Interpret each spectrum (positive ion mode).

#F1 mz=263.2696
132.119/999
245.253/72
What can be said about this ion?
Ion formula probably C14H35N2O2+. This scan alone may not settle the call. Some main peaks are unassigned, so the spectrum may be mixed. RT = 25.5 min

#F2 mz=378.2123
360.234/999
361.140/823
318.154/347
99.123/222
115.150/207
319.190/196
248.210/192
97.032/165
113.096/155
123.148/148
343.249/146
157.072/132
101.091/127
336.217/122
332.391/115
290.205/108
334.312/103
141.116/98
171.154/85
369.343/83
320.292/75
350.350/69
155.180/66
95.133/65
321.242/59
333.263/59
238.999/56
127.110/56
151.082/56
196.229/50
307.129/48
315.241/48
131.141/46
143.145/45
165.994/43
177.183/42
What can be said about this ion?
By mass alone: 155.180 C11H23+, 113.096 C7H13O+. No formula scored well. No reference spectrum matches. RT = 25.8 min

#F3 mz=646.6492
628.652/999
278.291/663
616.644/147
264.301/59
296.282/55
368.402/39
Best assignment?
Ion formula C43H84NO2+; adduct and structure open. This scan alone may not settle the call. Some main peaks are unassigned, so the spectrum may be mixed. RT = 25.6 min

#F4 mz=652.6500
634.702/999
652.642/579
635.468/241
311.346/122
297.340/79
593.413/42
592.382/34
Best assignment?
Ion formula probably C42H84NO3+. What was isolated is the M+2 isotope of that ion. RT = 25.4 min

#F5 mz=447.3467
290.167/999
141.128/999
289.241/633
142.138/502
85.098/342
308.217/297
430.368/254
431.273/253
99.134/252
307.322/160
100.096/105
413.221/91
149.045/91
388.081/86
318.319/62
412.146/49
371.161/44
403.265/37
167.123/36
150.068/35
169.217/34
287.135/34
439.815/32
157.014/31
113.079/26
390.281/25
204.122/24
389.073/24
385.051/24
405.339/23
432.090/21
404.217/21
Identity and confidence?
Ion formula probably C28H47O4+. Some main peaks are unassigned, so the spectrum may be mixed. RT = 25.5 min

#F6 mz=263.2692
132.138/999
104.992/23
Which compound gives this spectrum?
Ion formula probably C14H35N2O2+. Confidence 0.74. RT = 25.8 min.
Peak assignments: 132.138 C7H18NO+ loss of C7H17NO

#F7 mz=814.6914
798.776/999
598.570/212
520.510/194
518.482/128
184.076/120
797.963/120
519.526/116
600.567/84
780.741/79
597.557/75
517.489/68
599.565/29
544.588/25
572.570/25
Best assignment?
Ion formula probably C51H92NO6+. Some main peaks are unassigned, so the spectrum may be mixed. RT = 25.8 min

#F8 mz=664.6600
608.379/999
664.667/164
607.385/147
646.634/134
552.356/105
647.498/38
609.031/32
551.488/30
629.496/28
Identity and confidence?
Ion formula probably C43H86NO3+. This scan alone may not settle the call. Some main peaks are unassigned, so the spectrum may be mixed. RT = 25.6 min

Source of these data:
Organism or sample type: Homo sapiens
Acquired on: LTQ Velos ETD
Method: LC-MS/MS lipidomics, positive mode
Clinical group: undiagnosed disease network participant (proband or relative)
Material: blood plasma
Dataset: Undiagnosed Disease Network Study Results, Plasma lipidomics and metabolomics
